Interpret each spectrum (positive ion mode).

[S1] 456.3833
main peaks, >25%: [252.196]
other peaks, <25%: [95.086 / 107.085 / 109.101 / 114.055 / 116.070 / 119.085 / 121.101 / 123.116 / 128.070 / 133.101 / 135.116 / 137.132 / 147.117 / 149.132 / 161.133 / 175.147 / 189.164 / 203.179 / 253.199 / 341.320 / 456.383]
Ion formula probably C30H50NO2+. Elutes at 480 s.
Peak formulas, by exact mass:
- 456.383 C30H50NO2+ precursor
- 341.320 C25H41+
- 252.196 C15H26NO2+
- 203.179 C15H23+
- 189.164 C14H21+
- 175.147 C13H19+
- 161.133 C12H17+
- 149.132 C11H17+
- 147.117 C11H15+
- 137.132 C10H17+
- 135.116 C10H15+
- 133.101 C10H13+
- 128.070 C6H10NO2+
- 123.116 C9H15+
- 121.101 C9H13+
- 119.085 C9H11+
- 116.070 C5H10NO2+
- 114.055 C5H8NO2+
- 109.101 C8H13+
- 107.085 C8H11+
- 95.086 C7H11+

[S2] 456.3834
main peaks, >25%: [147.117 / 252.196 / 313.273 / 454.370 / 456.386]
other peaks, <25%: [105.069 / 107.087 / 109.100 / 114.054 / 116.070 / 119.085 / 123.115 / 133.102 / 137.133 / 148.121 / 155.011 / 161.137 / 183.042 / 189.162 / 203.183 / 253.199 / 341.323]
Ion formula probably C30H50NO2+. Elutes at 468 s.
Peak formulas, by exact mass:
- 456.386 C30H50NO2+ precursor
- 252.196 C15H26NO2+
- 147.117 C11H15+
- 137.133 C10H17+
- 133.102 C10H13+
- 119.085 C9H11+
- 116.070 C5H10NO2+
- 114.054 C5H8NO2+
- 109.100 C8H13+
- 105.069 C8H9+

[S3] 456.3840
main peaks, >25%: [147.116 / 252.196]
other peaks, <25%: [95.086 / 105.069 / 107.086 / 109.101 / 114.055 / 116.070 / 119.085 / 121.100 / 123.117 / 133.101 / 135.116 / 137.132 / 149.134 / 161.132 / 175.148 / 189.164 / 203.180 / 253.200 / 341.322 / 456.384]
Ion formula probably C30H50NO2+. Elutes at 477 s.
Peak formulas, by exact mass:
- 456.384 C30H50NO2+ precursor
- 252.196 C15H26NO2+
- 203.180 C15H23+
- 189.164 C14H21+
- 175.148 C13H19+
- 161.132 C12H17+
- 147.116 C11H15+
- 137.132 C10H17+
- 135.116 C10H15+
- 133.101 C10H13+
- 123.117 C9H15+
- 119.085 C9H11+
- 116.070 C5H10NO2+
- 114.055 C5H8NO2+
- 109.101 C8H13+
- 107.086 C8H11+
- 105.069 C8H9+
- 95.086 C7H11+

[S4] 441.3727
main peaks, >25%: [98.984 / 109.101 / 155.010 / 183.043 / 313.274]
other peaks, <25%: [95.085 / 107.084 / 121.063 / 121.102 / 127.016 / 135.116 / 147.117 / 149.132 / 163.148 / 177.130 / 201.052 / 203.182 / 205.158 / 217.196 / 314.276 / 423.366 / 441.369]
Ion formula probably C30H49O2+. The call may need more than this one scan. Much of the strong signal is not assigned to this ion. Elutes at 474 s.

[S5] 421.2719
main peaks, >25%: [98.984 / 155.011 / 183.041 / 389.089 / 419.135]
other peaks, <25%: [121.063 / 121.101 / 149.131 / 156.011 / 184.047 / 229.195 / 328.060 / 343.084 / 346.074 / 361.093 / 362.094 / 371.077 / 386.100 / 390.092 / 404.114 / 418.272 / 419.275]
Ion formula probably C21H42O6P+. Another ion of the same compound would help confirm this. Much of the strong signal is not assigned to this ion. Elutes at 470 s.

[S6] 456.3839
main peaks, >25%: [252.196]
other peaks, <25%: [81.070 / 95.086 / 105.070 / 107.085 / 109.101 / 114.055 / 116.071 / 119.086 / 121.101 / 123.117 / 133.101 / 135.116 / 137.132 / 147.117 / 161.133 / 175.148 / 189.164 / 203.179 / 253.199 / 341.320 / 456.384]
Ion formula probably C30H50NO2+. Elutes at 475 s.
Peak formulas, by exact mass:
- 456.384 C30H50NO2+ precursor
- 341.320 C25H41+
- 252.196 C15H26NO2+
- 203.179 C15H23+
- 189.164 C14H21+
- 175.148 C13H19+
- 161.133 C12H17+
- 147.117 C11H15+
- 137.132 C10H17+
- 135.116 C10H15+
- 133.101 C10H13+
- 123.117 C9H15+
- 121.101 C9H13+
- 119.086 C9H11+
- 116.071 C5H10NO2+
- 114.055 C5H8NO2+
- 109.101 C8H13+
- 107.085 C8H11+
- 105.070 C8H9+
- 95.086 C7H11+
- 81.070 C6H9+

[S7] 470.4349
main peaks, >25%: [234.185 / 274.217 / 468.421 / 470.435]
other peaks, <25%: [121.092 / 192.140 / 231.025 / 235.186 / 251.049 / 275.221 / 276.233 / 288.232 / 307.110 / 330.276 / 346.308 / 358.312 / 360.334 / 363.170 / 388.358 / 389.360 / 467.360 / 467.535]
Candidate ion formulas, none certain: C32H56NO+ (38% of fragment height). The first would be C32H55NO as [M+H]+. Assuming C32H56NO+: assigned ions: 288.232 C19H30NO+, 276.233 C18H30NO+, 234.185 C15H24NO+. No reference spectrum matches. Elutes at 494 s.

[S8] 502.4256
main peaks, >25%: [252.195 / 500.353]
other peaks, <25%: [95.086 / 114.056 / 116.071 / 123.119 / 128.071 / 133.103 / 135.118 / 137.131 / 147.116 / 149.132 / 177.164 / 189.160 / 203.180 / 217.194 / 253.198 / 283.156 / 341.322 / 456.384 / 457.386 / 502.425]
Fragments with one fitting formula: 116.071 C5H10NO2+, 95.086 C7H11+. Formula: undetermined. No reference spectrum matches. Elutes at 464 s.

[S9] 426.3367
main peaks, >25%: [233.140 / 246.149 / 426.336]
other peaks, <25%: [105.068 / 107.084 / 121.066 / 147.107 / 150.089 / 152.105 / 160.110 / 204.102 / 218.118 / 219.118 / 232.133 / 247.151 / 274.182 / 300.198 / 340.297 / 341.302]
Ion formula probably C28H44NO2+. Elutes at 441 s.

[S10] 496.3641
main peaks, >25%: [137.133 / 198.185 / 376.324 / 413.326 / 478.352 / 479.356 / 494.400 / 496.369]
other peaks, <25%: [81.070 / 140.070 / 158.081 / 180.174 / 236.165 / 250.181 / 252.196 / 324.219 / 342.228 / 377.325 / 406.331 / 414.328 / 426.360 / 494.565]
Fragments with one fitting formula: 158.081 C7H12NO3+, 140.070 C7H10NO2+, 81.070 C6H9+. Formula: undetermined. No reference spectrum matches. Elutes at 475 s.

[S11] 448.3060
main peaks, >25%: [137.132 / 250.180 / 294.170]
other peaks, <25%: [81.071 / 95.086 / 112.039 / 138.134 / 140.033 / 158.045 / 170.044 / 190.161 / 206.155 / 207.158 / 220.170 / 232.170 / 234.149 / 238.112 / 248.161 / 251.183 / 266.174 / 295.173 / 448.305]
Ion formula probably C26H42NO5+. A better scan would help confirm this. Elutes at 506 s.
Peak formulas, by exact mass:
- 448.305 C26H42NO5+ precursor
- 294.170 C16H24NO4+
- 266.174 C15H24NO3+
- 250.180 C15H24NO2+
- 234.149 C14H20NO2+
- 158.045 C6H8NO4+
- 137.132 C10H17+
- 95.086 C7H11+

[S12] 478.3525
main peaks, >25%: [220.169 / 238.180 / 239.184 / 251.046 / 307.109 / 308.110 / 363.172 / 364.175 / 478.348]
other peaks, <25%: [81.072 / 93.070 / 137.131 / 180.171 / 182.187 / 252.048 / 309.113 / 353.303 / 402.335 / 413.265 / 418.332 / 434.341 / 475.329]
Ion formula probably C28H48NO5+. Another ion of the same compound would help confirm this. Much of the strong signal is not assigned to this ion. Elutes at 495 s.

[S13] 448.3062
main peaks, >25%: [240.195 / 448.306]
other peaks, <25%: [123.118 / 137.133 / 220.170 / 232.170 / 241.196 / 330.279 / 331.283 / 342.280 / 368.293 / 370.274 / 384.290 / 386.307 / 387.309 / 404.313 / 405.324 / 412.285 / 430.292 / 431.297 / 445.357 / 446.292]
C26H42NO5+; most likely C26H41NO5 as [M+H]+. No structure assigned. Elutes at 421 s.
Peak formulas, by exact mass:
- 448.306 C26H42NO5+ precursor
- 412.285 C26H38NO3+
- 384.290 C25H38NO2+
- 370.274 C24H36NO2+
- 330.279 C22H36NO+
- 240.195 C14H26NO2+
- 232.170 C15H22NO+
- 220.170 C14H22NO+
- 137.133 C10H17+

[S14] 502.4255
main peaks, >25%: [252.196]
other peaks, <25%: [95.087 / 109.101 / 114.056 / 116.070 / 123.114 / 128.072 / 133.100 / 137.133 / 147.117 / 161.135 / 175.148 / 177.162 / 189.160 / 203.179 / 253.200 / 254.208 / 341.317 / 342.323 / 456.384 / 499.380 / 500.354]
Neutral losses: C2H6O to 456.384. Candidate ion formulas, none certain: C32H56NO3+ (39% of fragment height). Assuming C32H56NO3+: assigned ions: 456.384 C30H50NO2+, 252.196 C15H26NO2+, 203.179 C15H23+, 175.148 C13H19+, 147.117 C11H15+, 137.133 C10H17+, 133.100 C10H13+, 116.070 C5H10NO2+, 114.056 C5H8NO2+, 109.101 C8H13+. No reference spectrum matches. Elutes at 466 s.

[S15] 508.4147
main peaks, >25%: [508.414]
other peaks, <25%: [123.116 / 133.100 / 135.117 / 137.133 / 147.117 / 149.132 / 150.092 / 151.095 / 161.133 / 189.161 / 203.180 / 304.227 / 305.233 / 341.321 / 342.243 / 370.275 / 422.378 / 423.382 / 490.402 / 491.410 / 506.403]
Ion formula probably C34H54NO2+. Elutes at 473 s.
Peak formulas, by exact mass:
- 508.414 C34H54NO2+ precursor
- 422.378 C30H48N+
- 342.243 C22H32NO2+
- 341.321 C25H41+
- 304.227 C19H30NO2+
- 161.133 C12H17+
- 150.092 C9H12NO+
- 149.132 C11H17+
- 147.117 C11H15+
- 137.133 C10H17+
- 135.117 C10H15+
- 133.100 C10H13+
- 123.116 C9H15+

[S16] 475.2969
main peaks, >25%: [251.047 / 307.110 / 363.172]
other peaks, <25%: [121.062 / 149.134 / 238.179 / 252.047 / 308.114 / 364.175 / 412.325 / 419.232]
C28H44O4P+; most likely C28H43O4P as [M+H]+. No structure assigned. Elutes at 499 s.
Peak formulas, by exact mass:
- 363.172 C20H28O4P+
- 307.110 C16H20O4P+
- 251.047 C12H12O4P+
Structure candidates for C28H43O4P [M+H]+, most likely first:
- 30% bis(2,4-ditert-butylphenyl) hydrogen phosphate, CC(C)(C)c1ccc(OP(=O)(O)Oc2ccc(C(C)(C)C)cc2C(C)(C)C)c(C(C)(C)C)c1
- 7% bis(2,6-ditert-butylphenyl) hydrogen phosphate, CC(C)(C)c1cccc(C(C)(C)C)c1OP(=O)(O)Oc1c(C(C)(C)C)cccc1C(C)(C)C
- 4% CC(C)(C)CC(C)(C)c1ccc(OP(=O)(O)Oc2ccc(C(C)(C)CC(C)(C)C)cc2)cc1
- 3% bis(3,5-ditert-butylphenyl) hydrogen phosphate, CC(C)(C)c1cc(OP(=O)(O)Oc2cc(C(C)(C)C)cc(C(C)(C)C)c2)cc(C(C)(C)C)c1
- 56% something else

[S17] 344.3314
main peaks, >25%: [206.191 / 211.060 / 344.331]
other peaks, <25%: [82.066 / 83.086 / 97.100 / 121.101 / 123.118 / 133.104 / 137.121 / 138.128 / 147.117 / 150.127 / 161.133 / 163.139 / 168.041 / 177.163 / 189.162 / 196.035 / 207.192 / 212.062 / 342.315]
Fragments with one fitting formula: 138.128 C9H16N+, 121.101 C9H13+, 97.100 C7H13+, 82.066 C5H8N+. Formula: undetermined. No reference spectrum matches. Elutes at 422 s.

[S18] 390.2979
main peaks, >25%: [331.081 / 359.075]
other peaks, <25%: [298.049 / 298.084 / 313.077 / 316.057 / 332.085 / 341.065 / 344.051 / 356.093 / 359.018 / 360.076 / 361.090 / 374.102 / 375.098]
The ion is C22H41NNaO3+. Another ion of the same compound would help confirm this. Much of the strong signal is not assigned to this ion. Elutes at 456 s.

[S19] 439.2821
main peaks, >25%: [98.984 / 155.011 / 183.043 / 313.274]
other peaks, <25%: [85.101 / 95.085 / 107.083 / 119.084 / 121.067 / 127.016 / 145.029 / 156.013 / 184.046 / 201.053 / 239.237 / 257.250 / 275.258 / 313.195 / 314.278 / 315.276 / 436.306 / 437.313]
[M+H]+ of C21H43O7P; a weak lead is CCCCCCCCCCCCCCCC(=O)OCC(O)COP(=O)(O)OCC or something close to it. Elutes at 469 s.
Peak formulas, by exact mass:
- 313.274 C19H37O3+
- 201.053 C5H14O6P+
- 155.011 C3H8O5P+
- 127.016 C2H8O4P+
- 98.984 H4O4P+
Structure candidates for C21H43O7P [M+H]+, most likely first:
- 69% CCCCCCCCCCCCCCCC(=O)OCC(O)COP(=O)(O)OCC
- 7% CCCCCCCCCCCCCCCC(=O)OCC(O)COP(=O)(OC)OC
- 24% something else

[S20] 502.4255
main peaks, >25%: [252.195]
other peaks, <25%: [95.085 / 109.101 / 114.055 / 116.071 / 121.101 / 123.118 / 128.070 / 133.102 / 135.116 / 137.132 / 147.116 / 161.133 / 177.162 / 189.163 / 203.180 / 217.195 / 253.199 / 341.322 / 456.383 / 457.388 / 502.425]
Neutral losses: C2H6O to 456.383. Candidate ion formulas, none certain: C32H56NO3+ (70% of fragment height). Assuming C32H56NO3+: main product ions: 456.383 C30H50NO2+, 252.195 C15H26NO2+, 203.180 C15H23+, 147.116 C11H15+, 137.132 C10H17+, 123.118 C9H15+, 116.071 C5H10NO2+, 114.055 C5H8NO2+, 95.085 C7H11+. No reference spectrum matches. Elutes at 478 s.

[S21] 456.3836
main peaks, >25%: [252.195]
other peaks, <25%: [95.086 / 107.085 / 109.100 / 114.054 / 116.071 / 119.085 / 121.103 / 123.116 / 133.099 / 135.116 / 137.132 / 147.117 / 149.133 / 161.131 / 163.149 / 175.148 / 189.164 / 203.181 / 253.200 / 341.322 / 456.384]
Ion formula probably C30H50NO2+. Elutes at 473 s.
Peak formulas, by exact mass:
- 456.384 C30H50NO2+ precursor
- 252.195 C15H26NO2+
- 189.164 C14H21+
- 175.148 C13H19+
- 163.149 C12H19+
- 149.133 C11H17+
- 147.117 C11H15+
- 137.132 C10H17+
- 123.116 C9H15+
- 119.085 C9H11+
- 116.071 C5H10NO2+
- 114.054 C5H8NO2+
- 109.100 C8H13+
- 107.085 C8H11+
- 95.086 C7H11+

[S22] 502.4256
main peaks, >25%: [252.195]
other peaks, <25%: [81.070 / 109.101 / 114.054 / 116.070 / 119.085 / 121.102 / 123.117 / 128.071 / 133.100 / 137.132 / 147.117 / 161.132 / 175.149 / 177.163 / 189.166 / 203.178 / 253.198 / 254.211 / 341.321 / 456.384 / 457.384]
Candidate ion formulas, none certain: C32H56NO3+ (75% of fragment height). Assuming C32H56NO3+: fragment formulas: 456.384 C30H50NO2+, 254.211 C15H28NO2+, 252.195 C15H26NO2+, 203.178 C15H23+, 177.163 C13H21+, 161.132 C12H17+, 147.117 C11H15+, 137.132 C10H17+, 123.117 C9H15+, 119.085 C9H11+, 116.070 C5H10NO2+, 114.054 C5H8NO2+, 109.101 C8H13+. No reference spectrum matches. Elutes at 473 s.

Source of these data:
Source given for the study: food metagenome
Instrument: maXis
Material: polluted grapefruit outer skin, washed, unexposed to air
Extract: ethanol
Method: dilution 1x
Study: GFOP - Food - Plate16 fruit/veg
Keywords: Global FoodOmics, GFOP, food, fruit, vegetable, metabolome
Accession: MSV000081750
